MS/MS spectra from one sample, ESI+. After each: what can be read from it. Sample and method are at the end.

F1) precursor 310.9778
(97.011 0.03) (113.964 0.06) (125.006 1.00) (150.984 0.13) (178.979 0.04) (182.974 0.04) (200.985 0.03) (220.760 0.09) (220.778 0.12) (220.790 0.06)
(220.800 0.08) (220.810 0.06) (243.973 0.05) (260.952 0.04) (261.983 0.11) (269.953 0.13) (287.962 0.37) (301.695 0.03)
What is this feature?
Reads as inorganic or metal-containing ion. (p = 0.80). Retention 4 s.

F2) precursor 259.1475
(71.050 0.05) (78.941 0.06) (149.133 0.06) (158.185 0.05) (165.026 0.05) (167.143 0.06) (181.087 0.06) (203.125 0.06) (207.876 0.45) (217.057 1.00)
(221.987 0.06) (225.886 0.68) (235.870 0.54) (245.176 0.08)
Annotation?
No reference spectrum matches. No confident formula. Retention 21 s.

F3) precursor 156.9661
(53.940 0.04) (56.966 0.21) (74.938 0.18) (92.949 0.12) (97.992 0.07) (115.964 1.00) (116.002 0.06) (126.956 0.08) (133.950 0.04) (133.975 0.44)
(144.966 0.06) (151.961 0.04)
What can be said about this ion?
Reads as inorganic or metal-containing ion. (p = 0.80). Retention 23 s.

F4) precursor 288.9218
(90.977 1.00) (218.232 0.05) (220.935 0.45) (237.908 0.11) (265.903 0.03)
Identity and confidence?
Reads as inorganic or metal-containing ion. (p = 0.80). Retention 38 s.

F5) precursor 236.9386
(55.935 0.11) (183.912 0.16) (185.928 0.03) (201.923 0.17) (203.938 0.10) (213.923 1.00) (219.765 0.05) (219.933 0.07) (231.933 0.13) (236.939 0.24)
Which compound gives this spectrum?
Reads as inorganic or metal-containing ion. (p = 0.80). Retention 51 s.

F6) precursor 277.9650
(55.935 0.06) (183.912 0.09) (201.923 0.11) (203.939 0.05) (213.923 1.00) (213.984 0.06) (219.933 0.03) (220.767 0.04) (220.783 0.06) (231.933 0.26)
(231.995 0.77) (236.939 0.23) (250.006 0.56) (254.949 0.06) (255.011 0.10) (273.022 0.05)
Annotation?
Reads as inorganic or metal-containing ion. (p = 0.80). Retention 52 s.

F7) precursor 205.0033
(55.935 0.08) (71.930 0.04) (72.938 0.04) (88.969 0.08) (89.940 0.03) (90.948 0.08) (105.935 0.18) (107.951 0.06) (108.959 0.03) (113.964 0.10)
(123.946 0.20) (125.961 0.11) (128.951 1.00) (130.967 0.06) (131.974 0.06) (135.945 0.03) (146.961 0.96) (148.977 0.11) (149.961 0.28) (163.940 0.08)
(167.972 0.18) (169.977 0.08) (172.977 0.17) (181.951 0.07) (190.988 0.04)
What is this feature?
Reads as inorganic or metal-containing ion. (p = 0.80). Retention 61 s.

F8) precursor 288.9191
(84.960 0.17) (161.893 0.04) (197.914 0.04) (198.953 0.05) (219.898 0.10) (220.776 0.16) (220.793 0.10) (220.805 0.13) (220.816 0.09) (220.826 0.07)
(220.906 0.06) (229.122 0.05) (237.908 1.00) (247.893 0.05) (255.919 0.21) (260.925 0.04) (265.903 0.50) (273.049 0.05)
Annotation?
Reads as inorganic or metal-containing ion. (p = 0.80). Retention 63 s.

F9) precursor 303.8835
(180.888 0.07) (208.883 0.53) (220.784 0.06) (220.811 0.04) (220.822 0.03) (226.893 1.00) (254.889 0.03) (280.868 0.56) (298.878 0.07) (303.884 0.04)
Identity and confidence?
Reads as inorganic or metal-containing ion. (p = 0.80). Retention 85 s.

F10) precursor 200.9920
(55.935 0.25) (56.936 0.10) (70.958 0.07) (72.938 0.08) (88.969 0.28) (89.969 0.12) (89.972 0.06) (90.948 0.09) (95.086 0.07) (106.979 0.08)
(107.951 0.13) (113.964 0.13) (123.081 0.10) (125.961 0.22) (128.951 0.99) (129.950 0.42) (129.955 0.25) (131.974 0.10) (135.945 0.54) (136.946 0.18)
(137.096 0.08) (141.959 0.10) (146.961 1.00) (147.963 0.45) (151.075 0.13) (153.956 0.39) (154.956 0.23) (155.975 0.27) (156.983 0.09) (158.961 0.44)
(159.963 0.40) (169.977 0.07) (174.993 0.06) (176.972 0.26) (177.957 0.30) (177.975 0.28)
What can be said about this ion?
Reads as inorganic or metal-containing ion. (p = 0.80). Retention 86 s.

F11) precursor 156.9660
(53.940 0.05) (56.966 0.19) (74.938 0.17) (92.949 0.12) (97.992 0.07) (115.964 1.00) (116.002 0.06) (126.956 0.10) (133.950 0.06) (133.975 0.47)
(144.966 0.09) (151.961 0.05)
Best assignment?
Reads as inorganic or metal-containing ion. (p = 0.80). Retention 90 s.

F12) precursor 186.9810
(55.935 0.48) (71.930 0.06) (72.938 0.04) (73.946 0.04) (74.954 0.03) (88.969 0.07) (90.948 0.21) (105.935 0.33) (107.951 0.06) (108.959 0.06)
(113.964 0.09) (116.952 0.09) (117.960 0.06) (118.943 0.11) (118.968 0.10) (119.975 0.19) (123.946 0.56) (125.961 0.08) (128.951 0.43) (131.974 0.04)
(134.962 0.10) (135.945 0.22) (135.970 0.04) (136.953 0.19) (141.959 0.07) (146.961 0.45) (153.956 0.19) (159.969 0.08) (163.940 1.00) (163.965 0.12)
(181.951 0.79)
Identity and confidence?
Reads as inorganic or metal-containing ion. (p = 0.80). Retention 94 s.

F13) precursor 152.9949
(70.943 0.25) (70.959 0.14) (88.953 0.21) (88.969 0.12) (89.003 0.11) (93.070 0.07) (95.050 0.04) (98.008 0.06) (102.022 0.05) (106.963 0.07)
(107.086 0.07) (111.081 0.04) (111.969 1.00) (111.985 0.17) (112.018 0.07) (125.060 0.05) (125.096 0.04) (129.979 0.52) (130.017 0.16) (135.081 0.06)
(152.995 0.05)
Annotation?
Reads as inorganic or metal-containing ion. (p = 0.80). Retention 102 s.

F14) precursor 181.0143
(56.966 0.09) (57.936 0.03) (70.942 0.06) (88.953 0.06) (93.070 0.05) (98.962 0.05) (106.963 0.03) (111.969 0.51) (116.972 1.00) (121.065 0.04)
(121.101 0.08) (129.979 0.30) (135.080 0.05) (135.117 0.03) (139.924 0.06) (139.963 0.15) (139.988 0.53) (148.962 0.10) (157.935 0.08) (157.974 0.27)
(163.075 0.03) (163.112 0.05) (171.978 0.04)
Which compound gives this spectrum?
Reads as inorganic or metal-containing ion. (p = 0.80). Retention 103 s.

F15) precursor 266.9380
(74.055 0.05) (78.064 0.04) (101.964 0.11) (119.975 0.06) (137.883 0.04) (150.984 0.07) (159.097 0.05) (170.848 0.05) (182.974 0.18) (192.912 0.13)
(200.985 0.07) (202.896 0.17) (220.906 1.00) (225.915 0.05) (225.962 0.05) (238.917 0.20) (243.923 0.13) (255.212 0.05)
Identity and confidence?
Reads as inorganic or metal-containing ion. (p = 0.80). Retention 110 s.

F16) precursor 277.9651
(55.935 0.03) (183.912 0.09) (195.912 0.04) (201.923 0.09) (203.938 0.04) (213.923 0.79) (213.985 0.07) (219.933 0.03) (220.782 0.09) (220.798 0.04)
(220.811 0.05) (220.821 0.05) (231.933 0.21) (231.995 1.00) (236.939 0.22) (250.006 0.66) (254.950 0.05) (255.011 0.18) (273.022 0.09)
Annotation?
Reads as inorganic or metal-containing ion. (p = 0.80). Retention 113 s.

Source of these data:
MS platform: Q-Exactive HF
Preparation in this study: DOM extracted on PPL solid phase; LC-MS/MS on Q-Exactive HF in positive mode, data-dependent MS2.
Run type: pooled QC
Method: Q-Exactive HF, positive mode, MS2
Project: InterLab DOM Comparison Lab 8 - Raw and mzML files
Keywords: InterLab DOM Samples
Accession: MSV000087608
